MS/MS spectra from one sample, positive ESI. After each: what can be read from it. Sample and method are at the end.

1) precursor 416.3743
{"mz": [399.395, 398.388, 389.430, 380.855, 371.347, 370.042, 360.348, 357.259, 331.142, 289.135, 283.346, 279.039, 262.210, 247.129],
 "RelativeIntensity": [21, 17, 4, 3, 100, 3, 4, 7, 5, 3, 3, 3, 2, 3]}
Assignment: Tentative composition C24H50NO4+. Much of the strong signal is not assigned to this ion. Elutes at 1986 s.

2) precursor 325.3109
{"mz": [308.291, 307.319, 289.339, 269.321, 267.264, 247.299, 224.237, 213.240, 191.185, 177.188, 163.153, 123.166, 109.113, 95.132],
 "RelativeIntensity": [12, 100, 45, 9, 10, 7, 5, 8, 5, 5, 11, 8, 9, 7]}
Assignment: Ion formula C21H41O2+; adduct and structure open. This scan alone may not settle the call. Much of the strong signal is not assigned to this ion. Elutes at 1989 s.

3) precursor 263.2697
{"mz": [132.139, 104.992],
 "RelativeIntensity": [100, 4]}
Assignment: Ion formula C14H35N2O2+; adduct and structure open. This scan alone may not settle the call. Elutes at 1990 s.
Peak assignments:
- 132.139 C7H18NO+

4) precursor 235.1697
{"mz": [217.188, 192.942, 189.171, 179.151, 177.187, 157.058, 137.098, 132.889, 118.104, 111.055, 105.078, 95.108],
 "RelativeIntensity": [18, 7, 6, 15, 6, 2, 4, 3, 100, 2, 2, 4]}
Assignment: Ion formula C15H23O2+; adduct and structure open. This scan alone may not settle the call. Much of the strong signal is not assigned to this ion. Elutes at 1993 s.

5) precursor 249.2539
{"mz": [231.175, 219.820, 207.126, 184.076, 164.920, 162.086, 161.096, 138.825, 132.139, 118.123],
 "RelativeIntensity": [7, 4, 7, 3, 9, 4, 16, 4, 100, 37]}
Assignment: Small ions: 132.139 C7H18NO+, 118.123 C6H16NO+. Elutes at 1993 s.

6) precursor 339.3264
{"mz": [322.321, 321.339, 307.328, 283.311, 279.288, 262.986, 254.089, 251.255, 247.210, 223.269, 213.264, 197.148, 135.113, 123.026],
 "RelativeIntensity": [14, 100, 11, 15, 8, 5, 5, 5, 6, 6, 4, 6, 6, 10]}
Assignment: Tentative composition C22H43O2+. Much of the strong signal is not assigned to this ion. Elutes at 1998 s.

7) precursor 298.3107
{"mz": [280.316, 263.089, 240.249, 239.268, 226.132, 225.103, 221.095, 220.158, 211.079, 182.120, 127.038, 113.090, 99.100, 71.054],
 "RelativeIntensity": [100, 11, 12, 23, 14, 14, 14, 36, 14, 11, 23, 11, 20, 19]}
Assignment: Tentative composition C19H40NO+. Much of the strong signal is not assigned to this ion. Elutes at 2000 s.

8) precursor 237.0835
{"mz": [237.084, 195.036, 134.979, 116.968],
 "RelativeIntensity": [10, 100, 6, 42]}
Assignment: Reads as calcium adduct ion (CaC8H21O3S+). Elutes at 2003 s.

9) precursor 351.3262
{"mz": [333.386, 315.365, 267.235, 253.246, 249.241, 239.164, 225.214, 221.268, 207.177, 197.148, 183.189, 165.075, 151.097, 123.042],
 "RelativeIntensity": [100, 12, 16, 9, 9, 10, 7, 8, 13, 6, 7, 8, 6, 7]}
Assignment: Ion formula C23H43O2+; adduct and structure open. This scan alone may not settle the call. Much of the strong signal is not assigned to this ion. Elutes at 2010 s.

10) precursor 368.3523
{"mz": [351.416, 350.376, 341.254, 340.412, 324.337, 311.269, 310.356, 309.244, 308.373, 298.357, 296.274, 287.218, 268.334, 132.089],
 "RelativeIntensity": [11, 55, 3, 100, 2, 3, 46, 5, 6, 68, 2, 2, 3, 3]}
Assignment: Tentative composition C23H46NO2+. This scan alone may not settle the call. Much of the strong signal is not assigned to this ion. Elutes at 2013 s.

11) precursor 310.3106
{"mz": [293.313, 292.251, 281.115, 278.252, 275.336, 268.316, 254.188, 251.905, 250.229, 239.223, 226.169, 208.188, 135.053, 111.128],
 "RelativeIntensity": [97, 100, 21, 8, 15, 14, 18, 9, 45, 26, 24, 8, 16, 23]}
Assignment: Tentative composition C20H40NO+. This scan alone may not settle the call. Much of the strong signal is not assigned to this ion. Elutes at 2014 s.

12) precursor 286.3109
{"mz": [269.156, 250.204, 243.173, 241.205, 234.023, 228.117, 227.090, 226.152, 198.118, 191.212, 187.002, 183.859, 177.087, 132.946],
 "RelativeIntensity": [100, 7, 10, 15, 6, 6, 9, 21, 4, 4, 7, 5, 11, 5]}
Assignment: Tentative composition C18H40NO+. Much of the strong signal is not assigned to this ion. Elutes at 2019 s.

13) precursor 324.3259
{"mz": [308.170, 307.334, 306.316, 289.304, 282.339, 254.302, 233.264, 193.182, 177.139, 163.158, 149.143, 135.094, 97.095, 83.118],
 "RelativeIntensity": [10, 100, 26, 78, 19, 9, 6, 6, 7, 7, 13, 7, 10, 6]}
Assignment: Ion formula C21H42NO+; adduct and structure open. This scan alone may not settle the call. Much of the strong signal is not assigned to this ion. Elutes at 2022 s.

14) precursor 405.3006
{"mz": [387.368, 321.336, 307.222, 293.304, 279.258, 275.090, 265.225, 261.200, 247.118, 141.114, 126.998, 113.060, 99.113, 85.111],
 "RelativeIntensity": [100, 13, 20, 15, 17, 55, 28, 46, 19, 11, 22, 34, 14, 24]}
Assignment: Tentative composition C25H41O4+. This scan alone may not settle the call. Much of the strong signal is not assigned to this ion. Elutes at 2023 s.

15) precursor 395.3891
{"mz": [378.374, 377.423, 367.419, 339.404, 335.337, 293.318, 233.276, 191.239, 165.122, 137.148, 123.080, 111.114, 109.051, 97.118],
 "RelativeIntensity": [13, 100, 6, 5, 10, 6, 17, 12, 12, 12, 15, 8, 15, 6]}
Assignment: Ion formula C26H51O2+; adduct and structure open. This scan alone may not settle the call. Much of the strong signal is not assigned to this ion. Elutes at 2025 s.

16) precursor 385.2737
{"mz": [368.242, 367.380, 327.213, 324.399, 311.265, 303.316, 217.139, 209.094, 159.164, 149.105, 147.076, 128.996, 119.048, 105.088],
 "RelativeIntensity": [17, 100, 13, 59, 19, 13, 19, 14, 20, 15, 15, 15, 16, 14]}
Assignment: Tentative composition C25H37O3+. This scan alone may not settle the call. Much of the strong signal is not assigned to this ion. Elutes at 2034 s.

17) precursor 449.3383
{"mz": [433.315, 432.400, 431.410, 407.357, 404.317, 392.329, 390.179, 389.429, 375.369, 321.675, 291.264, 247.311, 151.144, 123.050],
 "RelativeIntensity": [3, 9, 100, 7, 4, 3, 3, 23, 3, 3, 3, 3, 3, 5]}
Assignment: Tentative composition C26H45N2O4+. This scan alone may not settle the call. Much of the strong signal is not assigned to this ion. Elutes at 2036 s.

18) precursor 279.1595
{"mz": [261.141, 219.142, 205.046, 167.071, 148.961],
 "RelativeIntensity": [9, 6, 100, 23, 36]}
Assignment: Ion formula C16H23O4+; adduct and structure open. This scan alone may not settle the call. Much of the strong signal is not assigned to this ion. Elutes at 2038 s.

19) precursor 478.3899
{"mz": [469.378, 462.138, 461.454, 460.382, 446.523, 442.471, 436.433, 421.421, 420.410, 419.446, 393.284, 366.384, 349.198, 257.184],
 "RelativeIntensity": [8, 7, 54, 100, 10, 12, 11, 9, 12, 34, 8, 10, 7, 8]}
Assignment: Tentative composition C29H52NO4+. Much of the strong signal is not assigned to this ion. Elutes at 2039 s.

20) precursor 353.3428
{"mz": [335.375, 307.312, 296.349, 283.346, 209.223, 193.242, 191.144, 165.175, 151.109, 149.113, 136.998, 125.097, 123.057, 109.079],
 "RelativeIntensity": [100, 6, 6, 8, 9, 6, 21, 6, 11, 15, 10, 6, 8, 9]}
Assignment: Tentative composition C23H45O2+. This scan alone may not settle the call. Much of the strong signal is not assigned to this ion. Elutes at 2043 s.

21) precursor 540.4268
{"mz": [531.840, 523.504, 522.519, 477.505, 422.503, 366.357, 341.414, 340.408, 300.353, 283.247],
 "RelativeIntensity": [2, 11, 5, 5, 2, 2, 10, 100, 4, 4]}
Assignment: Ion formula C31H58NO6+; adduct and structure open. This scan alone may not settle the call. Elutes at 2067 s.

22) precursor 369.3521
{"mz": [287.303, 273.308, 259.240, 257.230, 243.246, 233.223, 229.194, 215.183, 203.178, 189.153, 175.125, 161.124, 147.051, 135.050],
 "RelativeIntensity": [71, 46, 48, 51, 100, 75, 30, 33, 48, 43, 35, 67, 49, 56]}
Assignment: Ion formula C27H45+; adduct and structure open. This scan alone may not settle the call. Much of the strong signal is not assigned to this ion. Elutes at 2074 s.

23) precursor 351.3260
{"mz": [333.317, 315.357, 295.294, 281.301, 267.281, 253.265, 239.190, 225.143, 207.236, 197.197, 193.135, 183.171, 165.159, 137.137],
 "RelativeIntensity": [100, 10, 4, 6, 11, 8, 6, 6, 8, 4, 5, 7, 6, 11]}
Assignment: Tentative composition C23H43O2+. Elutes at 2077 s.
Peak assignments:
- 333.317 C23H41O+ loss of H2O

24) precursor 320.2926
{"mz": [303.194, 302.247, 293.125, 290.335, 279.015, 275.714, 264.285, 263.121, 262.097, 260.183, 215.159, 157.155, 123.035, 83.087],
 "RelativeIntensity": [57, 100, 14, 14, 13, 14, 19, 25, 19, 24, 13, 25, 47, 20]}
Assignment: Ion formula C19H39NNaO+; adduct and structure open. This ion alone may not settle the call. Much of the strong signal is not assigned to this ion. Elutes at 2081 s.

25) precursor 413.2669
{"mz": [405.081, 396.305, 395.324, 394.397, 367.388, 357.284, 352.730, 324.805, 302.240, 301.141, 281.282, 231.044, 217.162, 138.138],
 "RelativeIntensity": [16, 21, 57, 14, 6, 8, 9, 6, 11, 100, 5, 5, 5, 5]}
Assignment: Tentative composition C24H38NaO4+. Elutes at 2084 s.

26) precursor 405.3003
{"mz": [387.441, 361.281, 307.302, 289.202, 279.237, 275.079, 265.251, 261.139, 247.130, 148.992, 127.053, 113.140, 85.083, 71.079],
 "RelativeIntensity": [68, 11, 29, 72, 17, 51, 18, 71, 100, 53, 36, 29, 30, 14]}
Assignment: Tentative composition C25H41O4+. This scan alone may not settle the call. Much of the strong signal is not assigned to this ion. Elutes at 2088 s.

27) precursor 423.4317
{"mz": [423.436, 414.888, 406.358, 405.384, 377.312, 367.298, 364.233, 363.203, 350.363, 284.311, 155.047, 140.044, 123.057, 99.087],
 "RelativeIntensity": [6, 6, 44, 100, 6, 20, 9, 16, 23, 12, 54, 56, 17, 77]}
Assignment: Tentative composition C27H55N2O+. This scan alone may not settle the call. Much of the strong signal is not assigned to this ion. Elutes at 2095 s.

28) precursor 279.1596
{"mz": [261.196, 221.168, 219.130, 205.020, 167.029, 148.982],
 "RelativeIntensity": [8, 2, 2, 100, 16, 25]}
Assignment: Ion formula C16H23O4+; adduct and structure open. This scan alone may not settle the call. Much of the strong signal is not assigned to this ion. Elutes at 2099 s.

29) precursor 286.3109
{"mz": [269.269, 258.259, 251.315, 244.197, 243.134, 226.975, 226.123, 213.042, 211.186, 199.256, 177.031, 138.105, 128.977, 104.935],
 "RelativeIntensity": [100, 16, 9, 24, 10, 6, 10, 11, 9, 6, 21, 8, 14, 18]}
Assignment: Tentative composition C18H40NO+. Elutes at 2103 s.

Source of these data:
Sample origin: Homo sapiens
Instrument: LTQ Orbitrap Velos
Study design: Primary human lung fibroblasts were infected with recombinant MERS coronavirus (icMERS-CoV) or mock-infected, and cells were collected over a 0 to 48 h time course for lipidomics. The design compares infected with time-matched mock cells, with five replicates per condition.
Sample: method: lipidomics LC-MS/MS, positive mode, HSS T3, LTQ Orbitrap Velos; time: 24 h; material: primary lung fibroblasts; treatment: icMERS-CoV infection
Project: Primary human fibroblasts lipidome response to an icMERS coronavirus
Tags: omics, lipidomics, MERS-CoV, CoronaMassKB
